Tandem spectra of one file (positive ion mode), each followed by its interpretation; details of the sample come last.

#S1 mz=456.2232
421.1816 : 100.00; 407.1683 : 62.16; 403.1677 : 48.73; 389.1586 : 70.65; 379.1771 : 50.00; 361.1650 : 71.83 C20H25O6+ (C2H9NO3 lost); 343.1546 : 53.71 C20H23O5+ (C2H11NO4 lost); 329.1390 : 44.31 C19H21O5+ (C3H13NO4 lost); 315.1597 : 48.90 C19H23O4+ (C3H11NO5 lost); 99.0442 : 56.40 C5H7O2+
Best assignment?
The ion is C22H34NO9+. Retention 7.7 min.

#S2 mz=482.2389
465.2161 : 51.90; 447.1996 : 100.00; 433.1870 : 48.73 C23H29O8+ (CH7NO lost); 429.1816 : 41.94; 419.2103 : 40.65; 415.1734 : 41.11; 369.1687 : 40.72; 121.1014 : 35.16 C9H13+; 107.0857 : 37.16 C8H11+; 95.0492 : 34.08 C6H7O+
Best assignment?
C24H36NO9+; most likely C24H32O9 as [M+NH4]+. No structure assigned. Retention 7.7 min.

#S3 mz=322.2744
322.2748 : 100.00 C20H36NO2+ precursor; 305.1750 : 14.15; 254.2117 : 89.89 C15H28NO2+ (C5H8 lost); 252.1961 : 41.53 C15H26NO2+ (C5H10 lost); 198.1493 : 20.25 C11H20NO2+ (C9H16 lost); 186.1491 : 43.65 C10H20NO2+ (C10H16 lost); 184.1335 : 55.66 C10H18NO2+ (C10H18 lost); 130.0865 : 40.58 C6H12NO2+ (C14H24 lost); 118.0864 : 57.52 C5H12NO2+; 101.0598 : 79.15 C5H9O2+
What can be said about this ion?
C20H36NO2+; most likely C20H35NO2 as [M+H]+. No structure assigned. Retention 7.7 min.

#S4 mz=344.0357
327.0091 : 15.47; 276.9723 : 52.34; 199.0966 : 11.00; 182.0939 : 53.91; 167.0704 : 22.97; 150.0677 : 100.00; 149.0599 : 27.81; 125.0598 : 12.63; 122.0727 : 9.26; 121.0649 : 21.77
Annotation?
Mass differences fit NH3 to 327.0091. By mass alone: 125.0598 C7H9O2+, 121.0649 C8H9O+. Candidate ion formulas, none certain: C14H15ClNO5S+, score 0.44. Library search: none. Retention 7.7 min.

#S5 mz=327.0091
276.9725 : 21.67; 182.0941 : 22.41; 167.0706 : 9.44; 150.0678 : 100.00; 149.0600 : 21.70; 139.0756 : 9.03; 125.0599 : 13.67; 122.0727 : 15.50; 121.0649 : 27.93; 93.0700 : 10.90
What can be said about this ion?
By mass alone: 125.0599 C7H9O2+, 121.0649 C8H9O+, 93.0700 C7H9+. Candidate ion formulas, none certain: C11H12BrN4O3+, score 0.21. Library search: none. Retention 7.7 min.

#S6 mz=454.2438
419.2135 : 100.00; 419.1666 : 52.83; 405.2007 : 51.22; 401.1948 : 66.85; 387.1842 : 66.41; 373.2023 : 63.18 C22H29O5+ (CH7NO3 lost); 359.1867 : 55.76 C21H27O5+ (C2H9NO3 lost); 359.1490 : 58.25 C20H23O6+ (C3H13NO2 lost); 341.1753 : 60.21 C21H25O4+ (C2H11NO4 lost); 99.0441 : 57.42 C5H7O2+
Identity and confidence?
The ion is C23H36NO8+. Retention 7.8 min.

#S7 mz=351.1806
333.2077 : 72.31; 333.1707 : 100.00 C19H25O5+ (H2O lost); 315.1600 : 58.52 C19H23O4+ (2 H2O lost); 277.1607 : 75.42; 273.1499 : 77.65 C17H21O3+ (C2H6O3 lost); 171.1172 : 59.02 C13H15+ (C6H12O6 lost); 157.1012 : 54.51 C12H13+ (C7H14O6 lost); 121.1012 : 57.84 C9H13+; 119.0859 : 59.96 C9H11+; 107.0856 : 63.60 C8H11+
Which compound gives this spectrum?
C19H27O6+; most likely C19H26O6 as [M+H]+. No structure assigned. Retention 7.8 min.
Structure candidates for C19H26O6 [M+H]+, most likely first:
Paecilomycine A, C=C1CC2OC(=O)C(C)C2C(C)(CC(=O)O)C1CCC(C)=CC(=O)O, p=0.30
not listed, p=0.70

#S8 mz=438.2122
421.1820 : 100.00; 403.2135 : 71.44; 403.1747 : 98.14 C22H27O7+ (H2O + NH3 lost); 389.1570 : 56.30; 385.2032 : 61.08; 375.1805 : 58.06 C21H27O6+ (CH5NO2 lost); 371.1475 : 41.53; 357.1702 : 48.49 C21H25O5+ (CH7NO3 lost); 343.1545 : 64.89 C20H23O5+ (C2H9NO3 lost); 325.1438 : 41.92 C20H21O4+ (C2H11NO4 lost)
Best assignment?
C22H32NO8+; most likely C22H28O8 as [M+NH4]+. No structure assigned. Retention 7.8 min.

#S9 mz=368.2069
351.1810 : 18.69 C19H27O6+ (NH3 lost); 333.1701 : 24.58 C19H25O5+ (H2O + NH3 lost); 319.1548 : 12.19 C18H23O5+ (CH7NO lost); 315.1597 : 8.31 C19H23O4+ (2 H2O + NH3 lost); 305.1753 : 10.66 C18H25O4+ (CH5NO2 lost); 301.1441 : 7.96 C18H21O4+ (CH9NO2 lost); 287.1638 : 7.92 C18H23O3+ (CH7NO3 lost); 273.1489 : 8.28 C17H21O3+ (C2H9NO3 lost); 199.1331 : 100.00 C11H19O3+ (C8H11NO3 lost); 183.1382 : 10.68 C11H19O2+ (C8H11NO4 lost)
What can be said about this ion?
C19H30NO6+; most likely C19H26O6 as [M+NH4]+. No structure assigned. This scan alone may not settle the call. Retention 7.9 min.

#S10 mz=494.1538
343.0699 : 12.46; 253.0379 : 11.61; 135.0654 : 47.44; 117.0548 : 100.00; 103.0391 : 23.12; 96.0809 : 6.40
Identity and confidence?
By mass alone: 135.0654 C5H11O4+, 117.0548 C5H9O3+, 103.0391 C4H7O3+, 96.0809 C6H10N+. Candidate ion formulas, none certain: C23H25N3NaO8+, score 0.14. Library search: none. Retention 7.9 min.

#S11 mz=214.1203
214.1193 : 100.00 C12H17NNaO+ precursor; 164.1517 : 5.89; 161.1324 : 2.70 C12H17+ (NNaO lost); 121.0646 : 3.46 C8H9O+ (C4H8NNa lost); 109.1013 : 2.68 C8H13+ (C4H4NNaO lost); 100.1120 : 2.86 C6H14N+ (C6H3NaO lost); 95.0854 : 3.70 C7H11+ (C5H6NNaO lost); 94.0730 : 2.75; 83.0855 : 4.81 C6H11+ (C6H6NNaO lost); 81.0699 : 4.72 C6H9+ (C6H8NNaO lost)
Which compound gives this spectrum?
Best ion formula, uncertain: C12H17NNaO+. This scan alone may not settle the call. Retention 7.9 min.

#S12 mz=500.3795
483.3539 : 6.87 C24H51O9+ (NH3 lost); 291.2180 : 3.84; 233.1750 : 18.08 C12H25O4+; 192.1383 : 7.06 C12H18NO+; 175.1332 : 48.12 C9H19O3+; 117.0911 : 100.00 C6H13O2+; 115.0754 : 19.47 C6H11O2+; 101.0963 : 4.36 C6H13O+; 99.0806 : 6.48 C6H11O+; 97.0650 : 4.39 C6H9O+
Which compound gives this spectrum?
[M+NH4]+ of C24H50O9, probably PPG (8), CC(O)COC(C)COC(C)COC(C)COC(C)COC(C)COC(C)COC(C)CO. Likely class: Organooxygen compounds. Retention 8.0 min.
Structure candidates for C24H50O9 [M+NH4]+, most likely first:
PPG (8), CC(O)COC(C)COC(C)COC(C)COC(C)COC(C)COC(C)COC(C)CO, p=0.74
OCCCOCCCOCCCOCCCOCCCOCCCOCCCOCCCO, p=0.05
CC(O)COC(C)COC(C)COC(C)COCC(C)OCC(C)OCC(C)OCC(C)O, p=0.04
not listed, p=0.17

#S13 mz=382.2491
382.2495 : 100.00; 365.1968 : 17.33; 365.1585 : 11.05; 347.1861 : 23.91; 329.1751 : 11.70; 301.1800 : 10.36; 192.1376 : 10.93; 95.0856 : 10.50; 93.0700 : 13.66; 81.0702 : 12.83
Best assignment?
By mass alone: 95.0856 C7H11+, 93.0700 C7H9+, 81.0702 C6H9+. No confident formula. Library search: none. Retention 8.0 min.

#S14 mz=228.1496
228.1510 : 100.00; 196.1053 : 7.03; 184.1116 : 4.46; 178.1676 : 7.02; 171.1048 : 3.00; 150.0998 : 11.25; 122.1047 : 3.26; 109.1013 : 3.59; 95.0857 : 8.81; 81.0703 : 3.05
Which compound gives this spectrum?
Best ion formula, uncertain: C14H18N3+. Retention 8.0 min.

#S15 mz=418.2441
294.1706 : 11.53; 238.1805 : 12.66 C14H24NO2+ (C6H12O6 lost); 227.1464 : 5.41; 224.1649 : 100.00 C13H22NO2+ (C7H14O6 lost); 206.1543 : 42.72 C13H20NO+; 201.1123 : 18.60 C10H17O4+; 192.1385 : 8.99 C12H18NO+; 183.1021 : 5.44 C10H15O3+; 129.0549 : 9.88 C6H9O3+; 111.0442 : 8.00 C6H7O2+
What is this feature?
Best ion formula, uncertain: C20H36NO8+. Retention 8.0 min.

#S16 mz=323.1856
305.1762 : 91.55; 287.1646 : 93.80 C18H23O3+ (2 H2O lost); 273.1500 : 100.00; 259.1696 : 72.41 C17H23O2+ (CH2O2 + H2O lost); 245.1549 : 99.12 C16H21O2+ (C2H6O3 lost); 231.1021 : 92.87; 227.1434 : 92.53 C16H19O+ (C2H8O4 lost); 185.1328 : 93.95 C14H17+ (C4H10O5 lost); 159.1172 : 73.63 C12H15+ (C6H12O5 lost); 145.1014 : 91.80 C11H13+ (C7H14O5 lost)
What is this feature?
C18H27O5+; most likely C18H26O5 as [M+H]+. No structure assigned. Retention 8.0 min.

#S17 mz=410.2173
393.1920 : 54.88 C21H29O7+ (NH3 lost); 375.1805 : 73.49 C21H27O6+ (H2O + NH3 lost); 361.1654 : 45.04 C20H25O6+ (CH7NO lost); 359.0293 : 100.00; 357.1702 : 26.12 C21H25O5+ (2 H2O + NH3 lost); 347.1861 : 39.43 C20H27O5+ (CH5NO2 lost); 343.1544 : 33.42 C20H23O5+ (CH9NO2 lost); 329.1750 : 36.72 C20H25O4+ (CH7NO3 lost); 315.1596 : 41.77 C19H23O4+ (C2H9NO3 lost); 297.1491 : 28.27 C19H21O3+ (C2H11NO4 lost)
Annotation?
C21H32NO7+; most likely C21H28O7 as [M+NH4]+. No structure assigned. Retention 8.1 min.

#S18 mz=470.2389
435.1980 : 76.86; 421.1889 : 57.03; 418.9955 : 100.00; 403.1738 : 64.01; 375.1811 : 62.70 C21H27O6+ (C2H9NO3 lost); 357.1688 : 46.31; 109.0651 : 48.68 C7H9O+; 101.0598 : 49.24 C5H9O2+; 99.0442 : 48.14 C5H7O2+; 89.0599 : 58.59 C4H9O2+
Identity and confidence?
C23H36NO9+; most likely C23H32O9 as [M+NH4]+. No structure assigned. Retention 8.1 min.

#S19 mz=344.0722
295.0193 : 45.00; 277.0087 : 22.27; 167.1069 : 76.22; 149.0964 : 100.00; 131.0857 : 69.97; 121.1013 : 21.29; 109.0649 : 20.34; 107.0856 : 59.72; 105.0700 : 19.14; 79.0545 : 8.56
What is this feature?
By mass alone: 131.0857 C10H11+, 121.1013 C9H13+, 109.0649 C7H9O+, 107.0856 C8H11+, 105.0700 C8H9+, 79.0545 C6H7+. Candidate ion formulas, none certain: C15H19ClNO4S+, score 0.15. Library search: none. Retention 8.1 min.

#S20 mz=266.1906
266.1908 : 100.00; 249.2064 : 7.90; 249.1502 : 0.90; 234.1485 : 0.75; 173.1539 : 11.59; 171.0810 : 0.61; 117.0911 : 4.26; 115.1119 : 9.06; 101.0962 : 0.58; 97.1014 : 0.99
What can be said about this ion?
By mass alone: 173.1539 C10H21O2+, 117.0911 C6H13O2+, 115.1119 C7H15O+, 101.0962 C6H13O+. No confident formula. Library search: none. Retention 8.3 min.

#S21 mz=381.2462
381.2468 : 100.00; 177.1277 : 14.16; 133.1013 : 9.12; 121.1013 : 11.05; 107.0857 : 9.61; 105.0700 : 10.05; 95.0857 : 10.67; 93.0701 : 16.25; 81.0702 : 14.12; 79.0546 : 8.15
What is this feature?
Candidate ion formulas, none certain: C22H37O3S+, score 0.57. If C22H37O3S+: fragment formulas: 177.1277 C12H17O+, 133.1013 C10H13+, 121.1013 C9H13+, 107.0857 C8H11+, 105.0700 C8H9+, 95.0857 C7H11+, 93.0701 C7H9+, 81.0702 C6H9+, 79.0546 C6H7+. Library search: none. Retention 8.3 min.

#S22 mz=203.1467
203.1467 : 100.00 C11H23OS+ precursor; 157.0863 : 7.62; 143.1069 : 4.92; 125.0963 : 6.75 C8H13O+ (C3H10S lost); 111.0806 : 7.60 C7H11O+ (C4H12S lost); 97.1013 : 16.53 C7H13+ (C4H10OS lost); 95.0857 : 5.40 C7H11+ (C4H12OS lost); 91.0214 : 6.98 C3H7OS+ (C8H16 lost); 83.0858 : 20.02 C6H11+ (C5H12OS lost); 77.0059 : 17.09 C2H5OS+ (C9H18 lost)
What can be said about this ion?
C11H23OS+; most likely C11H22OS as [M+H]+. No structure assigned. Retention 8.3 min.

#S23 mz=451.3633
145.1226 : 100.00 C8H17O2+; 145.1019 : 37.43 C11H13+; 135.0809 : 35.72 C9H11O+; 133.1013 : 37.61 C10H13+; 119.0857 : 47.22 C9H11+; 109.1014 : 37.08 C8H13+; 109.0651 : 35.42 C7H9O+; 107.0856 : 47.96 C8H11+; 95.0859 : 36.75 C7H11+; 81.0702 : 36.99 C6H9+
Which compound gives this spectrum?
Best ion formula, uncertain: C24H51O7+. This scan alone may not settle the call. Retention 8.3 min.

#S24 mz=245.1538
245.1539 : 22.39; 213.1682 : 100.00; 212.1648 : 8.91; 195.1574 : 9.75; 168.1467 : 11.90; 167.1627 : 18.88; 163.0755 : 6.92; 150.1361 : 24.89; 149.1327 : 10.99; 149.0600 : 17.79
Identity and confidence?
The ion is C16H21O2+. This scan alone may not settle the call. Much of the strong signal is not assigned to this ion. Retention 8.4 min.

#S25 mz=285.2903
285.2869 : 51.05; 240.2325 : 100.00 C15H30NO+ (C2H7N lost); 193.0861 : 3.72; 161.0600 : 3.04; 133.0648 : 3.03; 121.0650 : 3.57
What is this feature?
C17H37N2O+; most likely C17H36N2O as [M+H]+. No structure assigned. Retention 8.5 min.
Structure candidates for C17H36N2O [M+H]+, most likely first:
N-[3-(Dimethylamino)propyl]dodecanamide, CCCCCCCCCCCC(=O)NCCCN(C)C, p=0.36
N-[2-(dimethylamino)ethyl]tridecanamide, CCCCCCCCCCCCC(=O)NCCN(C)C, p=0.10
not listed, p=0.54

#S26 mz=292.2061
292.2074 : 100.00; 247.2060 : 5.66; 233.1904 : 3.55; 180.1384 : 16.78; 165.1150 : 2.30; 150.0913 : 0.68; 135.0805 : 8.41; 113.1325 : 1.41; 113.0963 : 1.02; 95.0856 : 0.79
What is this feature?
By mass alone: 113.1325 C8H17+, 113.0963 C7H13O+. No confident formula. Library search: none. Retention 8.5 min.

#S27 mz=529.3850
529.3851 : 100.00 C28H53N2O7+ precursor; 482.3845 : 27.69; 342.2643 : 28.83 C19H36NO4+ (C9H17NO3 lost); 212.1646 : 2.59 C12H22NO2+; 156.1384 : 2.71 C9H18NO+; 140.1435 : 64.21 C9H18N+; 123.1169 : 30.40 C9H15+; 84.0810 : 5.47 C5H10N+; 83.0857 : 17.20 C6H11+; 81.0701 : 9.91 C6H9+
Annotation?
Best ion formula, uncertain: C28H53N2O7+. Retention 8.5 min.

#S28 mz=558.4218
541.3952 : 3.06; 291.2176 : 3.85; 233.1751 : 15.20 C12H25O4+; 175.1332 : 43.16 C9H19O3+; 117.0912 : 100.00 C6H13O2+; 115.0755 : 13.76 C6H11O2+; 101.0962 : 3.85; 99.0805 : 4.97 C6H11O+; 97.0649 : 3.33
Annotation?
[M+NH4]+ of C27H56O10; best candidate, uncertain: PPG (9), CC(O)COC(C)COC(C)COC(C)COC(C)COC(C)COC(C)COC(C)COC(C)CO. Likely class: Organooxygen compounds. Retention 8.6 min.
Structure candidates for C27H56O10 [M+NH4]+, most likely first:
PPG (9), CC(O)COC(C)COC(C)COC(C)COC(C)COC(C)COC(C)COC(C)COC(C)CO, p=0.67
not listed, p=0.33

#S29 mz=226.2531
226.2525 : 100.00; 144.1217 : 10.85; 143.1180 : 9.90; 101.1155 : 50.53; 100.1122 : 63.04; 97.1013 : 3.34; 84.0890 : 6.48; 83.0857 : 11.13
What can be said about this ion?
C15H32N+; most likely C15H31N as [M+H]+. No structure assigned. Retention 8.6 min.

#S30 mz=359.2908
359.2892 : 8.00 C19H39N2O4+ precursor; 226.2169 : 100.00 C14H28NO+ (C5H11NO3 lost); 155.0704 : 6.12 C8H11O3+; 101.0962 : 12.02 C6H13O+; 83.0857 : 15.77 C6H11+
What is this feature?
C19H39N2O4+; most likely C19H38N2O4 as [M+H]+. No structure assigned. Retention 8.8 min.
Structure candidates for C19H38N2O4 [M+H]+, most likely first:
CCCCCCCCCCCC(=O)NCCN(CCO)CCC(=O)O, p=0.07
CCCCCCCCCCCC(=O)NCCN(CCO)C(C)C(=O)O, p=0.05
not listed, p=0.88

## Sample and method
Source given for the study: environmental samples
Instrument: Q Exactive
Study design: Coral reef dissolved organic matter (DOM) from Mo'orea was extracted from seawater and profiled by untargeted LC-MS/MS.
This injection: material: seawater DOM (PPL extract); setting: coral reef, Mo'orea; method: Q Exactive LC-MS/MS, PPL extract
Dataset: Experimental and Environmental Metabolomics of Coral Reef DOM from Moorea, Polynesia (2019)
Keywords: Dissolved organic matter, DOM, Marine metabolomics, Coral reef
